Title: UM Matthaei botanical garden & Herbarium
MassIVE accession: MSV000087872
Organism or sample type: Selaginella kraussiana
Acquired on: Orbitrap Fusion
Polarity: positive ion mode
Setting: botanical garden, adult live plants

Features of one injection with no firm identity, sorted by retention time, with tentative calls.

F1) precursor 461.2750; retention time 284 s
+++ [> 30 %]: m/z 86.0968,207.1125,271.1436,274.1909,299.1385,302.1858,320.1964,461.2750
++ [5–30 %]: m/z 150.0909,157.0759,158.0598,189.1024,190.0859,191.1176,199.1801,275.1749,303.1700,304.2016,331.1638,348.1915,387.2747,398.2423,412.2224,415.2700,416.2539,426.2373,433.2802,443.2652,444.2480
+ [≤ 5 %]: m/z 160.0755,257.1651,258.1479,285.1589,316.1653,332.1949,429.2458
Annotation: Tentatively CCC(C)C1NC(=O)C(N)Cc2cc(ccc2OC)C=CNC(=O)C(C(C)(O)CC)NC1=O or a related isomer (C24H36N4O5, [M+H]+). Likely class: Polypeptides. This scan alone may not settle the call. Estimated probability 0.51.
Peak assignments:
  86.0968 C5H12N+
  150.0909 C9H12NO+
  157.0759 C10H9N2+
  158.0598 C10H8NO+
  189.1024 C11H13N2O+
  190.0859 C11H12NO2+
  191.1176 C11H15N2O+
  199.1801 C11H23N2O+
  207.1125 C11H15N2O2+
  257.1651 C16H21N2O+
  271.1436 C16H19N2O2+
  274.1909 C16H24N3O+
  275.1749 C16H23N2O2+
  285.1589 C17H21N2O2+
  299.1385 C17H19N2O3+
  302.1858 C17H24N3O2+
  303.1700 C17H23N2O3+
  304.2016 C17H26N3O2+
  320.1964 C17H26N3O3+
  348.1915 C18H26N3O4+
  387.2747 C22H35N4O2+ loss of C2H2O3
  398.2423 C23H32N3O3+ loss of CH5NO2
  412.2224 C23H30N3O4+ loss of CH7NO
  415.2700 C23H35N4O3+ loss of CH2O2
  416.2539 C23H34N3O4+ loss of CH3NO
  426.2373 C24H32N3O4+ loss of H2O + NH3
  433.2802 C23H37N4O4+ loss of CO
  443.2652 C24H35N4O4+ loss of H2O
  444.2480 C24H34N3O5+ loss of NH3
  461.2750 C24H37N4O5+ (precursor)
Ranked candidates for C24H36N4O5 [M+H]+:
  CCC(C)C1NC(=O)C(N)Cc2cc(ccc2OC)C=CNC(=O)C(C(C)(O)CC)NC1=O (0.37)
  other (0.63)

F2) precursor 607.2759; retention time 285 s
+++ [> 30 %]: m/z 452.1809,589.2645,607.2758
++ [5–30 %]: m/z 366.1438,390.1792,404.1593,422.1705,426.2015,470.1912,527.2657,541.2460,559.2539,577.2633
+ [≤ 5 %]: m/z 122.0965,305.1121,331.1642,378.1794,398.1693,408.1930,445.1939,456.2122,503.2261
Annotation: C32H39N4O8+; most likely C32H38N4O8 as [M+H]+. No structure assigned. Estimated probability 0.81.
Peak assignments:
  122.0965 C8H12N+
  366.1438 C20H20N3O4+
  404.1593 C23H22N3O4+
  422.1705 C23H24N3O5+
  426.2015 C23H28N3O5+
  452.1809 C24H26N3O6+
  470.1912 C24H28N3O7+
  541.2460 C31H33N4O5+ loss of CH6O3
  559.2539 C31H35N4O6+ loss of CH4O2
  577.2633 C31H37N4O7+ loss of CH2O
  589.2645 C32H37N4O7+ loss of H2O
  607.2758 C32H39N4O8+ (precursor)

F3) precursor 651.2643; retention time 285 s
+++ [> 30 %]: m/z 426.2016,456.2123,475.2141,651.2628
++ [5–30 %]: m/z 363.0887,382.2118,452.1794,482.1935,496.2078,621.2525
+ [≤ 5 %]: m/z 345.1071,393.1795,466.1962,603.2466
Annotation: Best ion formula, uncertain: C33H39N4O10+. This scan alone may not settle the call. Estimated probability 0.62.
Peak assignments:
  382.2118 C22H28N3O3+
  426.2016 C23H28N3O5+
  456.2123 C24H30N3O6+
  466.1962 C25H28N3O6+
  482.1935 C25H28N3O7+
  496.2078 C26H30N3O7+
  651.2628 C33H39N4O10+ (precursor)

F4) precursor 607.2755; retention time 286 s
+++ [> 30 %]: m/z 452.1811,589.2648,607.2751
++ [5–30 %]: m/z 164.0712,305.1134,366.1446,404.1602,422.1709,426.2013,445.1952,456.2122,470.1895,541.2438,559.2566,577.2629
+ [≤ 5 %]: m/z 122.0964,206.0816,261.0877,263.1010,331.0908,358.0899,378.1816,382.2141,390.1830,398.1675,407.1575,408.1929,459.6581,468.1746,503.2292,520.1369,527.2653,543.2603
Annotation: C32H39N4O8+; most likely C32H38N4O8 as [M+H]+. No structure assigned. Estimated probability 0.81.
Peak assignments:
  122.0964 C8H12N+
  164.0712 C9H10NO2+
  261.0877 C13H13N2O4+
  305.1134 C15H17N2O5+
  366.1446 C20H20N3O4+
  404.1602 C23H22N3O4+
  422.1709 C23H24N3O5+
  426.2013 C23H28N3O5+
  445.1952 C23H29N2O7+
  452.1811 C24H26N3O6+
  456.2122 C24H30N3O6+
  541.2438 C31H33N4O5+ loss of CH6O3
  559.2566 C31H35N4O6+ loss of CH4O2
  589.2648 C32H37N4O7+ loss of H2O
  607.2751 C32H39N4O8+ (precursor)

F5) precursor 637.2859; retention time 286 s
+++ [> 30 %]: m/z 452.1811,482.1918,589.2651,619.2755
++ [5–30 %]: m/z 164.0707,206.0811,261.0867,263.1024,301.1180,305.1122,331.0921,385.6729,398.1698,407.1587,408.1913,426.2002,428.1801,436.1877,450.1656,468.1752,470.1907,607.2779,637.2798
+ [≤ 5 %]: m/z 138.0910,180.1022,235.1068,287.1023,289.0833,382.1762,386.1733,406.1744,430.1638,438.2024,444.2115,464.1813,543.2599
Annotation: Precursor loses H2O to 619.2755, CH2O to 607.2779. Ranked ion formulas (unconfirmed): C33H41N4O9+ (score 0.18, explains 97%).

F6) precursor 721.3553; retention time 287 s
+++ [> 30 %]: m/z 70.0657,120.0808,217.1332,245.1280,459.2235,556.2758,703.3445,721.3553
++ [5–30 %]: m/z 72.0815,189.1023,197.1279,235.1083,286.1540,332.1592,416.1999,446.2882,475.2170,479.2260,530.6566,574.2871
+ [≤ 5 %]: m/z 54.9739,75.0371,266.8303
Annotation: Best ion formula, uncertain: C37H49N6O9+. Estimated probability 0.51.
Peak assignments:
  70.0657 C4H8N+
  72.0815 C4H10N+
  120.0808 C8H10N+
  189.1023 C11H13N2O+
  197.1279 C10H17N2O2+
  217.1332 C13H17N2O+
  235.1083 C12H15N2O3+
  245.1280 C14H17N2O2+
  459.2235 C23H31N4O6+
  556.2758 C28H38N5O7+
  574.2871 C28H40N5O8+
  703.3445 C37H47N6O8+ loss of H2O
  721.3553 C37H49N6O9+ (precursor)

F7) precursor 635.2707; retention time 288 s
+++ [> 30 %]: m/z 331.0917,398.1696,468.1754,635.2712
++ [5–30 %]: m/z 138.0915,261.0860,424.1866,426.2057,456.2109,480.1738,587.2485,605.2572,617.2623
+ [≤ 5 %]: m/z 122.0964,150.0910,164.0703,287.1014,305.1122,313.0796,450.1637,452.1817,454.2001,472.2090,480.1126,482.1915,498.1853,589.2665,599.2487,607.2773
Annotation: C33H39N4O9+; most likely C33H38N4O9 as [M+H]+. No structure assigned. This scan alone may not settle the call. Estimated probability 0.85.
Peak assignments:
  138.0915 C8H12NO+
  261.0860 C13H13N2O4+
  331.0917 C16H15N2O6+
  424.1866 C23H26N3O5+
  426.2057 C28H28NO3+
  452.1817 C24H26N3O6+
  456.2109 C21H32N2O9+•
  468.1754 C24H26N3O7+
  498.1853 C25H28N3O8+
  587.2485 C32H35N4O7+ loss of CH4O2
  589.2665 C32H37N4O7+ loss of CH2O2
  617.2623 C33H37N4O8+ loss of H2O
  635.2712 C33H39N4O9+ (precursor)

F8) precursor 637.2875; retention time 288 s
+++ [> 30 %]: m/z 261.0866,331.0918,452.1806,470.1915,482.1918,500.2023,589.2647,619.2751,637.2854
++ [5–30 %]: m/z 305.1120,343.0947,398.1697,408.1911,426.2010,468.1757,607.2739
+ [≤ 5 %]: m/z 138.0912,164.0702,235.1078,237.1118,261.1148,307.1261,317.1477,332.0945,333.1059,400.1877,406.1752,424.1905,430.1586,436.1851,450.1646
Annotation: Ranked ion formulas (unconfirmed): C33H41N4O9+ (score 0.15, explains 100%).

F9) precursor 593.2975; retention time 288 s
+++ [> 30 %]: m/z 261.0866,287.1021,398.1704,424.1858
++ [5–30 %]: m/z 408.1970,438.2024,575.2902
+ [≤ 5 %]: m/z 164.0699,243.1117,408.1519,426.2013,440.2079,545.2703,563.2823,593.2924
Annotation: Best ion formula, uncertain: C32H41N4O7+. Estimated probability 0.50.
Peak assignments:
  261.0866 C13H13N2O4+
  287.1021 C15H15N2O4+
  398.1704 C21H24N3O5+
  424.1858 C23H26N3O5+
  438.2024 C24H28N3O5+
  593.2924 C32H41N4O7+ (precursor)

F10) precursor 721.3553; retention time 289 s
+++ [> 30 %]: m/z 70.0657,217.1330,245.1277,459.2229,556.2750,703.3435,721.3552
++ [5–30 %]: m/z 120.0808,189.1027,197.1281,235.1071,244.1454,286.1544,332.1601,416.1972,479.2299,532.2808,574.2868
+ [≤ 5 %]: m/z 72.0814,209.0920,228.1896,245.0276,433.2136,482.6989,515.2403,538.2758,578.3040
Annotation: Best ion formula, uncertain: C37H49N6O9+. Estimated probability 0.51.
Peak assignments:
  70.0657 C4H8N+
  72.0814 C4H10N+
  120.0808 C8H10N+
  189.1027 C11H13N2O+
  197.1281 C10H17N2O2+
  217.1330 C13H17N2O+
  235.1071 C12H15N2O3+
  244.1454 C14H18N3O+
  286.1544 C16H20N3O2+
  332.1601 C17H22N3O4+
  416.1972 C25H26N3O3+
  459.2229 C23H31N4O6+
  532.2808 C31H38N3O5+
  556.2750 C28H38N5O7+
  574.2868 C28H40N5O8+
  703.3435 C37H47N6O8+ loss of H2O
  721.3552 C37H49N6O9+ (precursor)

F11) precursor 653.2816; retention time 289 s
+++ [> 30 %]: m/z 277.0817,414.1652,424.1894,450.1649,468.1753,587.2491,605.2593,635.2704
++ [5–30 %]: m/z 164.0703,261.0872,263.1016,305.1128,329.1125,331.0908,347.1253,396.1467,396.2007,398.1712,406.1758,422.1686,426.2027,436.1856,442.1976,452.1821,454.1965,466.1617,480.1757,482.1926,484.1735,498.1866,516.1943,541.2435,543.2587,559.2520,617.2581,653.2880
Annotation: Best ion formula, uncertain: C33H41N4O10+. Another ion of the same compound would help confirm this. Estimated probability 0.66.
Peak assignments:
  164.0703 C9H10NO2+
  261.0872 C13H13N2O4+
  263.1016 C13H15N2O4+
  277.0817 C13H13N2O5+
  305.1128 C15H17N2O5+
  329.1125 C17H17N2O5+
  347.1253 C17H19N2O6+
  398.1712 C21H24N3O5+
  406.1758 C23H24N3O4+
  414.1652 C21H24N3O6+
  426.2027 C23H28N3O5+
  436.1856 C24H26N3O5+
  442.1976 C23H28N3O6+
  450.1649 C24H24N3O6+
  452.1821 C24H26N3O6+
  454.1965 C24H28N3O6+
  466.1617 C24H24N3O7+
  468.1753 C24H26N3O7+
  480.1757 C25H26N3O7+
  482.1926 C25H28N3O7+
  498.1866 C25H28N3O8+
  559.2520 C30H39O10+ loss of C3H2N4
  587.2491 C32H35N4O7+ loss of CH6O3
  605.2593 C32H37N4O8+ loss of CH4O2
  617.2581 C33H37N4O8+ loss of 2 H2O
  635.2704 C33H39N4O9+ loss of H2O
  653.2880 C33H41N4O10+ (precursor)

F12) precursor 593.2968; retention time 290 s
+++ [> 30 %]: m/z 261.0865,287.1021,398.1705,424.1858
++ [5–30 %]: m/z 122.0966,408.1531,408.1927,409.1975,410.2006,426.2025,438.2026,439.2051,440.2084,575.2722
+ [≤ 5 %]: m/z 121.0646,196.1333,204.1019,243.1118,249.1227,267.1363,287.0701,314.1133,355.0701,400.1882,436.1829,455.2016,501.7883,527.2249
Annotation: Best ion formula, uncertain: C32H41N4O7+. Estimated probability 0.50.
Peak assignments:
  122.0966 C8H12N+
  261.0865 C13H13N2O4+
  287.0701 C19H11O3+
  287.1021 C15H15N2O4+
  398.1705 C21H24N3O5+
  408.1927 C23H26N3O4+
  409.1975 C20H29N2O7+
  424.1858 C23H26N3O5+
  426.2025 C23H28N3O5+
  438.2026 C24H28N3O5+
  440.2084 C25H30NO6+

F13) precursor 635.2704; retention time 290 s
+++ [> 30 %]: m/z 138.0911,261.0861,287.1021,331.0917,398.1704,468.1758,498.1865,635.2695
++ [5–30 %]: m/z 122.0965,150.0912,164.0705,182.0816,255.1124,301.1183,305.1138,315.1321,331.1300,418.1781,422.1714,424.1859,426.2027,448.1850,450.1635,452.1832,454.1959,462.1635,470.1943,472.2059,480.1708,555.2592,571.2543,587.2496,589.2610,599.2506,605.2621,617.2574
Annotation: C33H39N4O9+; most likely C33H38N4O9 as [M+H]+. No structure assigned. This scan alone may not settle the call. Estimated probability 0.85.
Peak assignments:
  122.0965 C8H12N+
  138.0911 C8H12NO+
  150.0912 C9H12NO+
  164.0705 C9H10NO2+
  182.0816 C9H12NO3+
  255.1124 C15H15N2O2+
  261.0861 C13H13N2O4+
  287.1021 C15H15N2O4+
  301.1183 C16H17N2O4+
  305.1138 C15H17N2O5+
  315.1321 C14H21NO7+•
  331.0917 C16H15N2O6+
  331.1300 C17H19N2O5+
  398.1704 C21H24N3O5+
  422.1714 C23H24N3O5+
  424.1859 C23H26N3O5+
  426.2027 C23H28N3O5+
  450.1635 C21H26N2O9+•
  452.1832 C24H26N3O6+
  454.1959 C24H28N3O6+
  468.1758 C24H26N3O7+
  472.2059 C24H30N3O7+
  498.1865 C25H28N3O8+
  571.2543 C32H35N4O6+ loss of CH2O2 + H2O
  587.2496 C32H35N4O7+ loss of CH4O2
  599.2506 C33H35N4O7+ loss of 2 H2O
  605.2621 C32H37N4O8+ loss of CH2O
  635.2695 C33H39N4O9+ (precursor)

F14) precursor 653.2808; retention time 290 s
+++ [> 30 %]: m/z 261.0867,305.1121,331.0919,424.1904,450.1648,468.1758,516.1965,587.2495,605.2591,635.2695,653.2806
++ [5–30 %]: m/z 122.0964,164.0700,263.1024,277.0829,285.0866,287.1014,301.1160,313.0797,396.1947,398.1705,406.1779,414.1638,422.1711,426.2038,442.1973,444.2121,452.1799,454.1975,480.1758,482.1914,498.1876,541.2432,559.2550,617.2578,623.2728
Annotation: Best ion formula, uncertain: C33H41N4O10+. Another ion of the same compound would help confirm this. Estimated probability 0.59.
Peak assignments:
  122.0964 C8H12N+
  164.0700 C9H10NO2+
  261.0867 C13H13N2O4+
  263.1024 C13H15N2O4+
  277.0829 C13H13N2O5+
  285.0866 C15H13N2O4+
  287.1014 C15H15N2O4+
  305.1121 C15H17N2O5+
  331.0919 C16H15N2O6+
  398.1705 C21H24N3O5+
  422.1711 C23H24N3O5+
  424.1904 C28H26NO3+
  426.2038 C23H28N3O5+
  442.1973 C23H28N3O6+
  444.2121 C23H30N3O6+
  450.1648 C24H24N3O6+
  454.1975 C24H28N3O6+
  468.1758 C24H26N3O7+
  480.1758 C25H26N3O7+
  482.1914 C25H28N3O7+
  498.1876 C25H28N3O8+
  516.1965 C25H30N3O9+
  587.2495 C32H35N4O7+ loss of CH6O3
  605.2591 C32H37N4O8+ loss of CH4O2
  623.2728 C32H39N4O9+ loss of CH2O
  635.2695 C33H39N4O9+ loss of H2O
  653.2806 C33H41N4O10+ (precursor)

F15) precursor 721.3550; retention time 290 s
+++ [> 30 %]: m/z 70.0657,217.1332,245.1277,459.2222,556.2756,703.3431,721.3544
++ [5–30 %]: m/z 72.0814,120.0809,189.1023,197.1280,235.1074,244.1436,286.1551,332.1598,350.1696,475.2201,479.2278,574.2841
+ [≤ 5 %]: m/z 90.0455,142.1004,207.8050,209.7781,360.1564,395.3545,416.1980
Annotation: Best ion formula, uncertain: C37H49N6O9+. Estimated probability 0.51.
Peak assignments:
  70.0657 C4H8N+
  72.0814 C4H10N+
  120.0809 C8H10N+
  189.1023 C11H13N2O+
  197.1280 C10H17N2O2+
  217.1332 C13H17N2O+
  235.1074 C12H15N2O3+
  286.1551 C16H20N3O2+
  332.1598 C17H22N3O4+
  360.1564 C18H22N3O5+
  416.1980 C25H26N3O3+
  475.2201 C23H31N4O7+
  556.2756 C28H38N5O7+
  574.2841 C35H36N5O3+
  703.3431 C37H47N6O8+ loss of H2O
  721.3544 C37H49N6O9+ (precursor)

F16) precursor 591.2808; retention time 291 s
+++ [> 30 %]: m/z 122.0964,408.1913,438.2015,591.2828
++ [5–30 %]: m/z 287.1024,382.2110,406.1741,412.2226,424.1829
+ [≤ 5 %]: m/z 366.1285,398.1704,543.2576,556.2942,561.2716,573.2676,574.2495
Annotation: Best ion formula, uncertain: C31H43O11+. This scan alone may not settle the call.
